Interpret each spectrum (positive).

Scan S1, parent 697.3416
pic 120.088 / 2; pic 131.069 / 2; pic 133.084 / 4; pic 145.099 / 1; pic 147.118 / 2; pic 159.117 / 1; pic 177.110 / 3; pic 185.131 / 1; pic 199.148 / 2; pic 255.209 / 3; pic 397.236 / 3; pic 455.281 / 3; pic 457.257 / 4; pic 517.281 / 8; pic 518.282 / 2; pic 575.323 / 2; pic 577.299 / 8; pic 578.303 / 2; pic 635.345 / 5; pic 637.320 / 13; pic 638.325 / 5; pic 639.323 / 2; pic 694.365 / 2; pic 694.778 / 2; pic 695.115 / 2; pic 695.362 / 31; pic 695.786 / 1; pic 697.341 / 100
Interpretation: Best ion formula, uncertain: C33H54NaO14+. A better scan would help confirm this. tR 366 s.

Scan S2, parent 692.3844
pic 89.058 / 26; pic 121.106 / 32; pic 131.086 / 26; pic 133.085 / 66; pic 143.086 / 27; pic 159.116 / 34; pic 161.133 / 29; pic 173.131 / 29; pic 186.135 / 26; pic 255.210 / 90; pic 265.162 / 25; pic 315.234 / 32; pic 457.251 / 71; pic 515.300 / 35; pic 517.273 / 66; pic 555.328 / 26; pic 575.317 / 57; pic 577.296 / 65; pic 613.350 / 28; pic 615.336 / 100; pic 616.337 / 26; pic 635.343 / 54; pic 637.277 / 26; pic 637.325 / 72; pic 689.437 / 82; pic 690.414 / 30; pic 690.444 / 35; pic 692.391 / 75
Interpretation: Fragments with one fitting formula: 161.133 C12H17+, 143.086 C11H11+, 131.086 C10H11+. tR 366 s.

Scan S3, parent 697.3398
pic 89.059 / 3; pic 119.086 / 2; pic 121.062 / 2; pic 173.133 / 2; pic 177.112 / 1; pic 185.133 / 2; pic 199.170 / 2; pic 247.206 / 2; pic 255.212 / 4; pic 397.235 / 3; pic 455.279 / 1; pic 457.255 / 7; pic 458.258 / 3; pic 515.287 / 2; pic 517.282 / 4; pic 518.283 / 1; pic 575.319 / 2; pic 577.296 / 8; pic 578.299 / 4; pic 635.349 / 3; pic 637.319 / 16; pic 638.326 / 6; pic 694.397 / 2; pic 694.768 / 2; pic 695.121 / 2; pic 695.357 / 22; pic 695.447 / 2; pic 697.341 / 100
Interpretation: Best ion formula, uncertain: C33H54NaO14+. A better scan would help confirm this. (p = 0.80). tR 367 s.
Fragment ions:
  m/z 89.059 C4H9O2+
  m/z 119.086 C9H11+
  m/z 121.062 C6H10NaO+
  m/z 173.133 C13H17+
  m/z 185.133 C14H17+
  m/z 247.206 C17H27O+
  m/z 255.212 C19H27+
  m/z 397.235 C23H34NaO4+
  m/z 455.279 C26H40NaO5+
  m/z 457.255 C25H38NaO6+
  m/z 515.287 C26H43O10+
  m/z 517.282 C22H45O13+
  m/z 577.296 C29H46NaO10+
  m/z 637.319 C31H50NaO12+ (C2H4O2 lost)
  m/z 697.341 precursor

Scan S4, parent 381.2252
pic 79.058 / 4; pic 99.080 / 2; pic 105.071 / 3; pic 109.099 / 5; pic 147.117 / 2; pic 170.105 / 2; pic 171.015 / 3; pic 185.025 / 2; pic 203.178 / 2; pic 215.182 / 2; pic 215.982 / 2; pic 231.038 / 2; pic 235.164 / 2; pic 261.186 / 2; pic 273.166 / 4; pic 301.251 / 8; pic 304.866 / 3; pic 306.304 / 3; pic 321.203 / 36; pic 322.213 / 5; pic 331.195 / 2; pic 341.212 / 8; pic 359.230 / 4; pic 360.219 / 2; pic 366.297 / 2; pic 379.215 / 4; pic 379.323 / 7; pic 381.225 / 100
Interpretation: Best ion formula, uncertain: C19H34NaO6+. A better scan would help confirm this. (p = 0.80). tR 367 s.
Fragment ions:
  m/z 99.080 C6H11O+
  m/z 105.071 C8H9+
  m/z 147.117 C11H15+
  m/z 261.186 C17H25O2+
  m/z 273.166 C12H26NaO5+
  m/z 321.203 C17H30NaO4+ (C2H4O2 lost)
  m/z 381.225 precursor

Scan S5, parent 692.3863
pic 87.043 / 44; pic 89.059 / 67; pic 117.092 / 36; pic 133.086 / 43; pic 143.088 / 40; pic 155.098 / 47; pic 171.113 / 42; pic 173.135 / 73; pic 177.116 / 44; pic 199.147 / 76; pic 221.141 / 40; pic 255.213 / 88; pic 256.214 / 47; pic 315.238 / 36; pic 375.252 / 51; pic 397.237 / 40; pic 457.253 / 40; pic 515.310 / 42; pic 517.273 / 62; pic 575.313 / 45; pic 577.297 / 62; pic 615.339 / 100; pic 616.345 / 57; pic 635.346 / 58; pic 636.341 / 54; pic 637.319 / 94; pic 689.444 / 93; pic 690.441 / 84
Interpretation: Best ion formula, uncertain: C33H58NO14+. A better scan would help confirm this. (p = 0.79). tR 367 s.
Fragment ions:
  m/z 87.043 C4H7O2+
  m/z 89.059 C4H9O2+
  m/z 117.092 C6H13O2+
  m/z 133.086 C6H13O3+
  m/z 199.147 C15H19+
  m/z 221.141 C13H19NO2+•
  m/z 375.252 C23H35O4+
  m/z 515.310 C26H45NO9+•
  m/z 577.297 C31H45O10+
  m/z 615.339 C31H51O12+ (C2H7NO2 lost)
  m/z 616.345 C31H52O12+•
  m/z 635.346 C30H53NO13+•

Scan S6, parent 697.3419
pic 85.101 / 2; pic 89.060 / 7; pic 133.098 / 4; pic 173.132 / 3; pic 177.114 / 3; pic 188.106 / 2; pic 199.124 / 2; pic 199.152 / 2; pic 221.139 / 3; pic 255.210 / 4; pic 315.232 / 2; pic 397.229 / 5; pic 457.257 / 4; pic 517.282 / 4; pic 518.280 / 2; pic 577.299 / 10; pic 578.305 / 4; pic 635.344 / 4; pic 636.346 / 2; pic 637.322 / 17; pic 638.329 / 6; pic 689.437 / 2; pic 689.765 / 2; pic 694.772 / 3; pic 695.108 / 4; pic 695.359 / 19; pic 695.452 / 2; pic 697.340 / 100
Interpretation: Best ion formula, uncertain: C33H54NaO14+. A better scan would help confirm this. (p = 0.80). tR 368 s.
Fragment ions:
  m/z 85.101 C6H13+
  m/z 89.060 C4H9O2+
  m/z 173.132 C13H17+
  m/z 221.139 C10H21O5+
  m/z 255.210 C19H27+
  m/z 315.232 C21H31O2+
  m/z 457.257 C25H38NaO6+
  m/z 517.282 C22H45O13+
  m/z 697.340 precursor

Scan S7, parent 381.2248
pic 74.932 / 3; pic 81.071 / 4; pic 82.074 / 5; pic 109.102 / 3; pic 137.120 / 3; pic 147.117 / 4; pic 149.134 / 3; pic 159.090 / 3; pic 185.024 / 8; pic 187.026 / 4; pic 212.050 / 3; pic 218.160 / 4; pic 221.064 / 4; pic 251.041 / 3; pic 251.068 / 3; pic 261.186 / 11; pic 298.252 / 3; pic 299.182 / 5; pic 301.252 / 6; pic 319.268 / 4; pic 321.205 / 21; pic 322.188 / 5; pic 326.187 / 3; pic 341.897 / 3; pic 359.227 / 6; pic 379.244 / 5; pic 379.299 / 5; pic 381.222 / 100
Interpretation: Best ion formula, uncertain: C19H34NaO6+. A better scan would help confirm this. tR 368 s.

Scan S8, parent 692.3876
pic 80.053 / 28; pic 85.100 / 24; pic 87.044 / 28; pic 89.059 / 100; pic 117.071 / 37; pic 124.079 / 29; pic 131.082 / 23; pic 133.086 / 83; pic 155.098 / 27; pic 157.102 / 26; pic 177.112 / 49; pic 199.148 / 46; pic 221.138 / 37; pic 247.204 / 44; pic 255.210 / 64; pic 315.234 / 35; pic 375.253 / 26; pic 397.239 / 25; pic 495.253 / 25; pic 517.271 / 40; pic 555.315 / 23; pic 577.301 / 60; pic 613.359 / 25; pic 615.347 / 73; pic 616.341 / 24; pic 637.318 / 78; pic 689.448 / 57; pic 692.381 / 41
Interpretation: Best ion formula, uncertain: C33H58NO14+. A better scan would help confirm this. (p = 0.76). tR 368 s.
Fragment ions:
  m/z 87.044 C4H7O2+
  m/z 89.059 C4H9O2+
  m/z 117.071 C9H9+
  m/z 133.086 C6H13O3+
  m/z 199.148 C15H19+
  m/z 221.138 C10H21O5+
  m/z 247.204 C17H27O+
  m/z 255.210 C19H27+
  m/z 375.253 C23H35O4+
  m/z 555.315 C29H47O10+
  m/z 577.301 C31H45O10+
  m/z 613.359 C32H53O11+ (CH5NO3 lost)
  m/z 616.341 C31H52O12+•
  m/z 692.381 precursor

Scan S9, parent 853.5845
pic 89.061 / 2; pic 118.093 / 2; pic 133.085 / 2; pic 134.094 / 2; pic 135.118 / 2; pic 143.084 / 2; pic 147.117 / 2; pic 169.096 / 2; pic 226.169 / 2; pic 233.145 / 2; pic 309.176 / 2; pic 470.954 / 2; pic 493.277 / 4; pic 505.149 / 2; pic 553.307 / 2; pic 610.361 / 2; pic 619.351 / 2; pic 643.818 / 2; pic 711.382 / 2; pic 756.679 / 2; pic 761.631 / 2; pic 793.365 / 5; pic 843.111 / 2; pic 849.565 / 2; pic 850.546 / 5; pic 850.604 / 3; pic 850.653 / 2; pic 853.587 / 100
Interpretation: Best ion formula, uncertain: C42H86NaO15+. This ion alone may not settle the call. tR 368 s.

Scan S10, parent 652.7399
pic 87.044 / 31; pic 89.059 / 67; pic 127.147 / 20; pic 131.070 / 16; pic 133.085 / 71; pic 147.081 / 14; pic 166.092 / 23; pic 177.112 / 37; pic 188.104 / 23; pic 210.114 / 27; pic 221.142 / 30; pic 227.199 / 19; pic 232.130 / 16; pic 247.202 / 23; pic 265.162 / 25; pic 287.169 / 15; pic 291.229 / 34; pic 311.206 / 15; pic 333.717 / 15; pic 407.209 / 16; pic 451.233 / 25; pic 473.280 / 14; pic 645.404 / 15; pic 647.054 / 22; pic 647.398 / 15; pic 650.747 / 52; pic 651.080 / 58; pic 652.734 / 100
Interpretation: Fragments with one fitting formula: 131.070 C6H11O3+, 89.059 C4H9O2+, 87.044 C4H7O2+. Possible markers: 89.059 (polyethylene glycol unit). tR 369 s.

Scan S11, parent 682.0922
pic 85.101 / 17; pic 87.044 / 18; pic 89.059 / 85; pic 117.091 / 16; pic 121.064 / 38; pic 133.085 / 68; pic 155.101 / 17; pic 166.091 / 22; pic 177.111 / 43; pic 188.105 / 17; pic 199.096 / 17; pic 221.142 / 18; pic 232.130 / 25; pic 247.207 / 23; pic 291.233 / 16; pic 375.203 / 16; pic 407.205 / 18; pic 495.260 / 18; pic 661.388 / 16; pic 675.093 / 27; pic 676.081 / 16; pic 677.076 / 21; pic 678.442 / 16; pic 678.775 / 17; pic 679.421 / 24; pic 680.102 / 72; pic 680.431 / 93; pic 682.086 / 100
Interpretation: Fragments with one fitting formula: 89.059 C4H9O2+, 87.044 C4H7O2+, 85.101 C6H13+. Possible markers: 89.059 (polyethylene glycol unit). tR 369 s.

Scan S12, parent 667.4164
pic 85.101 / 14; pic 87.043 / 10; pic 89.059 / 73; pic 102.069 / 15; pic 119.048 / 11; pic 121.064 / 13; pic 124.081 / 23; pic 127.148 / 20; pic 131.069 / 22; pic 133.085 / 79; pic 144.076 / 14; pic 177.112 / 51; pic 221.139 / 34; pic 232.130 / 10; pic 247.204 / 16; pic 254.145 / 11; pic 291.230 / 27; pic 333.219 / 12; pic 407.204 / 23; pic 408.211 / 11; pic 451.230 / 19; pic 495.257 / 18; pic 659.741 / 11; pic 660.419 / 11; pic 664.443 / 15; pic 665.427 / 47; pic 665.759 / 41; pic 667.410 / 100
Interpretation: Fragments with one fitting formula: 144.076 C5H10N3O2+, 127.148 C9H19+, 89.059 C4H9O2+, 87.043 C4H7O2+, 85.101 C6H13+. Possible markers: 89.059 (polyethylene glycol unit). tR 369 s.

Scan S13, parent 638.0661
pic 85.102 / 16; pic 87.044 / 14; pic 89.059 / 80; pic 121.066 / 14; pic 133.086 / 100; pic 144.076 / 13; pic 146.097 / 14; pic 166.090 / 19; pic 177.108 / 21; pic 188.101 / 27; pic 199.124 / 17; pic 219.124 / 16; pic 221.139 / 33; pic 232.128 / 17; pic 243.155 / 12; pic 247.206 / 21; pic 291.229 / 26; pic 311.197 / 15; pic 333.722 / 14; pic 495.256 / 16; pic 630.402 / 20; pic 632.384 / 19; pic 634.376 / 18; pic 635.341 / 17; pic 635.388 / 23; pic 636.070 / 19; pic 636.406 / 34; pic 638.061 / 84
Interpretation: Fragments with one fitting formula: 146.097 C10H12N+, 144.076 C5H10N3O2+, 89.059 C4H9O2+, 87.044 C4H7O2+, 85.102 C6H13+. Possible markers: 89.059 (polyethylene glycol unit). tR 369 s.

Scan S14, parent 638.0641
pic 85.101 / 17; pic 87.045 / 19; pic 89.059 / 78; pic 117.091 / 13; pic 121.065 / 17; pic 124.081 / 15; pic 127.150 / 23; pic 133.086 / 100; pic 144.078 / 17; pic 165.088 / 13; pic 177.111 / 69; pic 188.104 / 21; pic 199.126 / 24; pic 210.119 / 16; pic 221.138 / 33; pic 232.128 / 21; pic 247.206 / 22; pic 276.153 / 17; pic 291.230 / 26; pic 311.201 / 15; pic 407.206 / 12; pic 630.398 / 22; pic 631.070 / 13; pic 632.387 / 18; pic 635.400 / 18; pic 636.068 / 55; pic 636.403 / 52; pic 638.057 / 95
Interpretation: Fragments with one fitting formula: 133.086 C6H13O3+, 121.065 C8H9O+, 117.091 C6H13O2+, 89.059 C4H9O2+, 87.045 C4H7O2+, 85.101 C6H13+. Possible markers: 133.086 (polyethylene glycol unit), 89.059 (polyethylene glycol unit). tR 370 s.

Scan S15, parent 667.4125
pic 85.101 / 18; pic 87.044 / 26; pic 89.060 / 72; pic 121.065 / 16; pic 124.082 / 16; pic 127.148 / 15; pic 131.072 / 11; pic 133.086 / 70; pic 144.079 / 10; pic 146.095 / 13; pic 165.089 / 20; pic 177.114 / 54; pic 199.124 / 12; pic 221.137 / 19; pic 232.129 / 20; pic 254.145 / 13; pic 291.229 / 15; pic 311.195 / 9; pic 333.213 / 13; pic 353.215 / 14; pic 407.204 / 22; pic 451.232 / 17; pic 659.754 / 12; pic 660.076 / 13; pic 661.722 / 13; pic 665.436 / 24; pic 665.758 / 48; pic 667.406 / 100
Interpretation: Fragments with one fitting formula: 133.086 C6H13O3+, 127.148 C9H19+, 89.060 C4H9O2+, 87.044 C4H7O2+, 85.101 C6H13+. Possible markers: 133.086 (polyethylene glycol unit), 89.060 (polyethylene glycol unit). tR 370 s.

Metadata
Organism or sample type: Homo sapiens
MS platform: maXis
Study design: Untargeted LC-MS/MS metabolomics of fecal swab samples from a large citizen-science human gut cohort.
Material: feces
Clinical group: unhealthy (not otherwise specified)
Extract: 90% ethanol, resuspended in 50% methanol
Dataset: AmericanGut3K dataset
Repository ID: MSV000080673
